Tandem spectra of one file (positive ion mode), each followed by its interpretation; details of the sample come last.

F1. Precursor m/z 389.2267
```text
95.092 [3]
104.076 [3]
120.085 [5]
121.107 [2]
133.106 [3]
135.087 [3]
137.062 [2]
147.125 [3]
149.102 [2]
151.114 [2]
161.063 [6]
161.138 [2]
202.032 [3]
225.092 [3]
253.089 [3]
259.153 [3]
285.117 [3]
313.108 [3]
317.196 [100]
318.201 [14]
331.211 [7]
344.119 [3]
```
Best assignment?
Ranked ion formulas (unconfirmed): C22H33N2O2S+, score 0.10. RT 254 s.

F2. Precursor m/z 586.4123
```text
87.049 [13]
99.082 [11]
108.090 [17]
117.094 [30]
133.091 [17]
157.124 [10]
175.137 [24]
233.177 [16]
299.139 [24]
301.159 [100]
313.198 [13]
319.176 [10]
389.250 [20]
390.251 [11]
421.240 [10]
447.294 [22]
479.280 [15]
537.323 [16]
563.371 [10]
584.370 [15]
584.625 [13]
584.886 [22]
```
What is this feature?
Unknown. RT 549 s.

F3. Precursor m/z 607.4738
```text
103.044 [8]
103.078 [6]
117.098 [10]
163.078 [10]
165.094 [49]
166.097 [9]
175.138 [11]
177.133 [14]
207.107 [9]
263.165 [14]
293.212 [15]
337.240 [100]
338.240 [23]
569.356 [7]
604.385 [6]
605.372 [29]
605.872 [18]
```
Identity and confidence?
Ranked ion formulas (unconfirmed): C32H67N2O6S+, score 0.11. RT 452 s.

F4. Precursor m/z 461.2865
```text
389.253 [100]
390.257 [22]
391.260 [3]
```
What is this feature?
Ranked ion formulas (unconfirmed): C22H41N2O8+, score 0.08. RT 292 s.

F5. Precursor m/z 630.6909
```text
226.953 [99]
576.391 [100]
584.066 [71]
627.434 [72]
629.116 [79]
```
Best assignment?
Reads as inorganic or metal-containing ion. This scan alone may not settle the call. RT 693 s.

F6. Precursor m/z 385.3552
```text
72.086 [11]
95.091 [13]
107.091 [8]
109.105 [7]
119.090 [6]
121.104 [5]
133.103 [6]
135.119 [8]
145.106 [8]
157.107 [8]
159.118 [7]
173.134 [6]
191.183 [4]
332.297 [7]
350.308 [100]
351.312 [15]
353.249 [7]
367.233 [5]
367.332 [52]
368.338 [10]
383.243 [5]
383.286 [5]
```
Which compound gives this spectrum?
No confident match or formula. RT 323 s.

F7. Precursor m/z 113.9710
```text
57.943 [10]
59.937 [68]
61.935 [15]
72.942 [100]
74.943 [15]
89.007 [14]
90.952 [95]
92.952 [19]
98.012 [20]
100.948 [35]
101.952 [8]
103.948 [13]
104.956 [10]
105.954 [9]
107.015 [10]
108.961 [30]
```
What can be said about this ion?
Reads as inorganic or metal-containing ion. RT 742 s.

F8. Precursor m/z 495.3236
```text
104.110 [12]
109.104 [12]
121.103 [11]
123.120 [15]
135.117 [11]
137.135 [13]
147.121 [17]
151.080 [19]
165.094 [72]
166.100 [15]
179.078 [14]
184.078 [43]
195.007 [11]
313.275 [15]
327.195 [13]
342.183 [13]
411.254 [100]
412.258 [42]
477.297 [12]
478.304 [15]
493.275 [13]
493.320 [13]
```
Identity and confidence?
Ion formula probably C23H48N2O7P+. This ion alone may not settle the call. RT 386 s.

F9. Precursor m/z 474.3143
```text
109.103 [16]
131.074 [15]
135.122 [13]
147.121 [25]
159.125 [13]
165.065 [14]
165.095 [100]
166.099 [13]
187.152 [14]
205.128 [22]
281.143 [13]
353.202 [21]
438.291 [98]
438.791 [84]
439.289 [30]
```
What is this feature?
Mass differences fit 2 H2O to 438.291. RT 429 s.

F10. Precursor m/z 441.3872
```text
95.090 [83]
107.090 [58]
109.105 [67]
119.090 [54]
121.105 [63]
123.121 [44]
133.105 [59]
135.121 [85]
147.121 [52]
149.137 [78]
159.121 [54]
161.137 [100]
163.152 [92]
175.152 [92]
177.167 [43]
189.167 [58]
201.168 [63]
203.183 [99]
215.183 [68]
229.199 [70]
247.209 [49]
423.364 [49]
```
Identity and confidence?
Ranked ion formulas (unconfirmed): C26H53N2OS+, score 0.20. RT 449 s.

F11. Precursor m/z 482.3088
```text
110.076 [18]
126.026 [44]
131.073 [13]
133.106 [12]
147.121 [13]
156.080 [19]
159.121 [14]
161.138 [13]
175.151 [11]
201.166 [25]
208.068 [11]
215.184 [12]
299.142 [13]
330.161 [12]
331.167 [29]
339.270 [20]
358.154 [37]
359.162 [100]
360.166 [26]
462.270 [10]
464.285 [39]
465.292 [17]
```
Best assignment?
Not annotated. RT 278 s.

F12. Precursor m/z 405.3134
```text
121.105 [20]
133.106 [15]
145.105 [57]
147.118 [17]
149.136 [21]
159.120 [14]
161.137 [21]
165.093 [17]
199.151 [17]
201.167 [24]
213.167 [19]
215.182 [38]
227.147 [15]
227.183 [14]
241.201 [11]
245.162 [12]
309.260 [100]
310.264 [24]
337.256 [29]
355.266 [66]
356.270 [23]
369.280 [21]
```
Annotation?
Ion formula probably C27H42NaO+. This ion alone may not settle the call. Some main peaks are unassigned, so the spectrum may be mixed. RT 408 s.

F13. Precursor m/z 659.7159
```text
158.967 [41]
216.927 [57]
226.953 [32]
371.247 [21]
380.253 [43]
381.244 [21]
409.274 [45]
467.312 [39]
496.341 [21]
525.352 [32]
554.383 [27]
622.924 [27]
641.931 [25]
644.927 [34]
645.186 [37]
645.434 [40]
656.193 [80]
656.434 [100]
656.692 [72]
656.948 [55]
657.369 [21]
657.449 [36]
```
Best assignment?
Reads as inorganic or metal-containing ion. This scan alone may not settle the call. RT 728 s.

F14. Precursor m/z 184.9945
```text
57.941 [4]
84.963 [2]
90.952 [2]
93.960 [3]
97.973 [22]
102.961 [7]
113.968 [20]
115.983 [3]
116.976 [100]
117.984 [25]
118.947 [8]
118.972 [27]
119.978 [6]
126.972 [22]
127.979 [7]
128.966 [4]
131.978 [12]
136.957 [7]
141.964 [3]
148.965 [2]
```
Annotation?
Reads as inorganic or metal-containing ion. RT 743 s.

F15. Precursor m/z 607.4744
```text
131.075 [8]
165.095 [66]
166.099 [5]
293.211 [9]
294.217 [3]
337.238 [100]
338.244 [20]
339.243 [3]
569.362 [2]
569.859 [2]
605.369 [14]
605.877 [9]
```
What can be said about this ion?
Ion formula probably C38H64NaO4+. This ion alone may not settle the call. RT 449 s.

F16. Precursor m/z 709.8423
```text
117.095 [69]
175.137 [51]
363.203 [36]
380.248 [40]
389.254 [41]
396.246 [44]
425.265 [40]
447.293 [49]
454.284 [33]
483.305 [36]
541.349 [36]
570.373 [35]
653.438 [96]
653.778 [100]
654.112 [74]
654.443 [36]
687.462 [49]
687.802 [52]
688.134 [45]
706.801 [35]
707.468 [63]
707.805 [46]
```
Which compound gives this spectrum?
Mass differences fit C4H8 to 653.778. RT 611 s.

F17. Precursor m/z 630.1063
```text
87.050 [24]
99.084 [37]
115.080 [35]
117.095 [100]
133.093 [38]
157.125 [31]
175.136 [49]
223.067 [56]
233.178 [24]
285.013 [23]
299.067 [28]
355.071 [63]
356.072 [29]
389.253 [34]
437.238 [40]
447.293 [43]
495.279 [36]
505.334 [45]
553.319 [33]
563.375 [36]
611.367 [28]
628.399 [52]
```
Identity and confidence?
Reads as siloxane background ion. This scan alone may not settle the call. RT 542 s.

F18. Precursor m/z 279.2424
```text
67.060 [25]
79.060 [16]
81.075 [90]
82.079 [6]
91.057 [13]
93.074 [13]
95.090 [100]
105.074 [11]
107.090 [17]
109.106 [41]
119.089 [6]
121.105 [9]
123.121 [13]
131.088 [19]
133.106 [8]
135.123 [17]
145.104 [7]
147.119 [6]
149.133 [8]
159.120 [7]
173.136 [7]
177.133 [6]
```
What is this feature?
No annotation. RT 402 s.

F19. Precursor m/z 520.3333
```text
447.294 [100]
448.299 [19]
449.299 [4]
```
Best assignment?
Ranked ion formulas (unconfirmed): C26H52NO5P2+, score 0.10. RT 313 s.

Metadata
Sample origin: Mus musculus
Instrument: impact
Time: day 0 post-infection
Health: Chagas disease (infected)
Latitude and longitude as deposited: 32.84 N, 117.26 W
Treatment: Trypanosoma cruzi infection (CL+Luc)
Material: feces
Infection phase: pre
Method: LC-MS C18 positive ESI, maXis Impact
Extract: 50% methanol
